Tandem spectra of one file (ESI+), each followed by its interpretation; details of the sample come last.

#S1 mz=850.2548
HIGH	284.9967 [C6H7NO12+•] 299.0503 355.0616 356.0613 [C14H14NO10+] 359.0200 371.0937
MID	223.0473 [C10H9NO5+•] 300.0502 [C15H10NO6+] 357.0625 [C21H11NO5+•] 429.0827 [C21H17O10+]
Annotation: Ion formula probably C42H44NO18+. Another ion of the same compound would help confirm this. Confidence 0.78. Eluted at 461 s.

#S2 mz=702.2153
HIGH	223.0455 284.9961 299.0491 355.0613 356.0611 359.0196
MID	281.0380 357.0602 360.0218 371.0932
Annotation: Ranked ion formulas (unconfirmed): C32H36N3O15+ (score 0.15, explains 92%). Eluted at 417 s.

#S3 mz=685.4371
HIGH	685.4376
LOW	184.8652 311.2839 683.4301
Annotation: Ion formula probably C37H67O7P2+. This scan alone may not settle the call. Eluted at 423 s.

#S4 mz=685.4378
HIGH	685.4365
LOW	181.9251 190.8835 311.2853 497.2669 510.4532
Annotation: Ion formula probably C37H67O7P2+. This scan alone may not settle the call. Eluted at 440 s.

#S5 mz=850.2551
HIGH	299.0499 355.0605 356.0616 359.0187 371.0937
MID	223.0468 [C10H9NO5+•] 284.9967 [C6H7NO12+•] 357.0582 372.0950 429.0830 [C21H17O10+]
Annotation: Ion formula probably C42H44NO18+. Another ion of the same compound would help confirm this. Confidence 0.77. Eluted at 458 s.

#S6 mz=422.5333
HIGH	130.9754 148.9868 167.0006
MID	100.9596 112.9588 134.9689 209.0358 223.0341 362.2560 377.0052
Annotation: Likely inorganic or metal-containing ion. Confidence 0.80. Eluted at 319 s.

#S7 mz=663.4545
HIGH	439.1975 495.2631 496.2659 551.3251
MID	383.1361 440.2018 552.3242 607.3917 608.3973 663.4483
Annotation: Ion formula C42H64O4P+; adduct and structure open. This scan alone may not settle the call. Eluted at 437 s.

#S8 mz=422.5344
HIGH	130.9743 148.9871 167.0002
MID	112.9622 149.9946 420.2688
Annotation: Likely inorganic or metal-containing ion. Confidence 0.80. Eluted at 322 s.

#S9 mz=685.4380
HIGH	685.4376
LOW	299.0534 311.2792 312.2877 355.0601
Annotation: Ion formula C42H63NaO4P+; adduct and structure open. Another ion of the same compound would help confirm this. Eluted at 420 s.

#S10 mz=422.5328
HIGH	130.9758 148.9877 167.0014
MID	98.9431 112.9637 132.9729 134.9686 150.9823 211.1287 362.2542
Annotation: Likely inorganic or metal-containing ion. Confidence 0.80. Eluted at 321 s.

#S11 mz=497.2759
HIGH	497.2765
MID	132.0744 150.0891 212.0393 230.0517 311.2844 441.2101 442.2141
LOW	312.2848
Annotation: Ion formula probably C26H34N8NaO+. This scan alone may not settle the call. Eluted at 344 s.

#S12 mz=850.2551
HIGH	299.0507 355.0609 356.0611 [C14H14NO10+] 357.0594 [C18H13O8+] 359.0195 371.0919 [C23H15O5+] 429.0855 [C24H15NO7+•]
MID	223.0457 [C7H11O8+] 284.9958 [C6H7NO12+•] 372.0924
Annotation: Ion formula probably C42H44NO18+. Another ion of the same compound would help confirm this. Confidence 0.80. Eluted at 455 s.

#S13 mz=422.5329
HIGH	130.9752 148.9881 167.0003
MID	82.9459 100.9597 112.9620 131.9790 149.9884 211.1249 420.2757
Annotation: Likely inorganic or metal-containing ion. Confidence 0.80. Eluted at 286 s.

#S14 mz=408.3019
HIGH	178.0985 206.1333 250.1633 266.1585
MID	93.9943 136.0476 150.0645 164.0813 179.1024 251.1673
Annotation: Small ions: 164.0813 C8H10N3O+. Eluted at 373 s.

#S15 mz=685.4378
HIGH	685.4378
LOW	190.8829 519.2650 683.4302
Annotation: Ion formula C42H63NaO4P+; adduct and structure open. Another ion of the same compound would help confirm this. Eluted at 443 s.

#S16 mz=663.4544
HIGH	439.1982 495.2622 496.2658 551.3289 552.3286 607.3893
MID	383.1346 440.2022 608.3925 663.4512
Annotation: Ion formula C42H64O4P+; adduct and structure open. This scan alone may not settle the call. Eluted at 442 s.

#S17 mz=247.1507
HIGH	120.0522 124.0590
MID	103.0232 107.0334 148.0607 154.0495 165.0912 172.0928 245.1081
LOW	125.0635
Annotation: Unassigned. Eluted at 358 s.

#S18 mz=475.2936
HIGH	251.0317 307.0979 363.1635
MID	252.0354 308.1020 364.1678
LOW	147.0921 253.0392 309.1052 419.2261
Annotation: Ion formula probably C26H35N8O+. Another ion of the same compound would help confirm this. Some main peaks are unassigned, so the spectrum may be mixed. Eluted at 343 s.

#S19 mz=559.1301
HIGH	559.1290 [C26H25ClN6NaO3S+ (precursor)]
LOW	171.0406 223.0447 227.0195 250.1589 284.9956 286.9944 [C10H5ClN4NaO3+] 299.0499 301.0442 357.0583
Annotation: Ion formula probably C26H25ClN6NaO3S+. This scan alone may not settle the call. Confidence 0.69. Eluted at 375 s.
Chance of each structure for C26H25ClN6O3S [M+Na]+: N#CCCN(C1CCCC1)S(=O)(=O)c1ccc(Nc2ncc3c(n2)-c2ccc(Cl)cc2NC(=O)C3)cc1: 0.08; [C-]#[N+]CCN(C1CCCC1)S(=O)(=O)c1ccc(Nc2ncc3c(n2)-c2ccc(Cl)cc2NC(=O)C3)cc1: 0.03; something else: 0.89

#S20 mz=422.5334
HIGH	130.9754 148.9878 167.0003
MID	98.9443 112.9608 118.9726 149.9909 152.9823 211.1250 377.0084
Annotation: Likely inorganic or metal-containing ion. Confidence 0.80. Eluted at 285 s.

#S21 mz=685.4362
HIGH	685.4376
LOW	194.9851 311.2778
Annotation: [M+Na]+ of C42H63O4P; probably Tris(2,4-di-tert-butylphenyl)phosphate, CC(C)(C)c1ccc(OP(=O)(Oc2ccc(C(C)(C)C)cc2C(C)(C)C)Oc2ccc(C(C)(C)C)cc2C(C)(C)C)c(C(C)(C)C)c1 or a near isomer. Another ion of the same compound would help confirm this. Confidence 0.71. Eluted at 425 s.

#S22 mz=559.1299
HIGH	559.1294 [C26H25ClN6NaO3S+ (precursor)]
LOW	223.0473 225.0319 227.0240 286.9942 [C10H5ClN4NaO3+] 299.0460 300.0558 301.0486 355.0637 357.0642
Annotation: Ion formula probably C26H25ClN6NaO3S+. This scan alone may not settle the call. Confidence 0.69. Eluted at 373 s.
Chance of each structure for C26H25ClN6O3S [M+Na]+: N#CCCN(C1CCCC1)S(=O)(=O)c1ccc(Nc2ncc3c(n2)-c2ccc(Cl)cc2NC(=O)C3)cc1: 0.08; [C-]#[N+]CCN(C1CCCC1)S(=O)(=O)c1ccc(Nc2ncc3c(n2)-c2ccc(Cl)cc2NC(=O)C3)cc1: 0.03; something else: 0.89

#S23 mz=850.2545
HIGH	223.0466 [C10H9NO5+•] 299.0496 355.0621 356.0615 [C14H14NO10+] 359.0208 371.0927 [C23H15O5+]
MID	284.9963 [C6H7NO12+•] 357.0578 360.0217 429.0825 [C21H17O10+]
Annotation: Ion formula probably C42H44NO18+. Another ion of the same compound would help confirm this. Confidence 0.76. Eluted at 456 s.

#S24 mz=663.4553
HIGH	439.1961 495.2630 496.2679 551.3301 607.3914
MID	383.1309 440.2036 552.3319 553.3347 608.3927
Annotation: Ion formula C42H64O4P+; adduct and structure open. This scan alone may not settle the call. Eluted at 444 s.

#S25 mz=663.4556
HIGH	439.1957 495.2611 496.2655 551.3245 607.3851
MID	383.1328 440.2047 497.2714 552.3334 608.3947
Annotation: Ion formula C42H64O4P+; adduct and structure open. This scan alone may not settle the call. Eluted at 431 s.

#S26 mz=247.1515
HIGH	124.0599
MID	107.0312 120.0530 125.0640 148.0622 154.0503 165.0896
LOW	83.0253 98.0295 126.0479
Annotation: No confident match or formula. Eluted at 394 s.

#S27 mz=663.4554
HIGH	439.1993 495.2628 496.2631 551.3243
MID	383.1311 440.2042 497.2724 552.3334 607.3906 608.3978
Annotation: Ion formula C42H64O4P+; adduct and structure open. This scan alone may not settle the call. Eluted at 429 s.

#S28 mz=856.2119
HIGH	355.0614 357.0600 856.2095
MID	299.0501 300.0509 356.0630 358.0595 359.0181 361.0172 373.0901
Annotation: Ion formula probably C42H40NaO18+. What was isolated is the M+1 isotope of that ion. Confidence 0.78. Eluted at 458 s.

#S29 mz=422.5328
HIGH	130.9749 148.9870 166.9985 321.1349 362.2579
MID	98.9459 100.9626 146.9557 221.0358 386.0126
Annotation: Likely inorganic or metal-containing ion. This scan alone may not settle the call. Confidence 0.78. Eluted at 316 s.

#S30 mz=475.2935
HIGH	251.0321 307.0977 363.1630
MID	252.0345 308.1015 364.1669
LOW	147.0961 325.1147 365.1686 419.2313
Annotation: Ion formula probably C26H35N8O+. Another ion of the same compound would help confirm this. Some main peaks are unassigned, so the spectrum may be mixed. Eluted at 352 s.

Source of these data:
Organism listed for the study: Skin microbe isolates
Instrument: impact HD
Study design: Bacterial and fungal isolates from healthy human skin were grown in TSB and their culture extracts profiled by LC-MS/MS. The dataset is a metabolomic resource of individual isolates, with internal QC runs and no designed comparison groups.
Material: culture extract of skin isolate
Setting: human skin isolate
Medium: TSB
Extract: SPE HLB, 100% MeOH elution
Title: Human Skin Microbiome Isolates
Keywords: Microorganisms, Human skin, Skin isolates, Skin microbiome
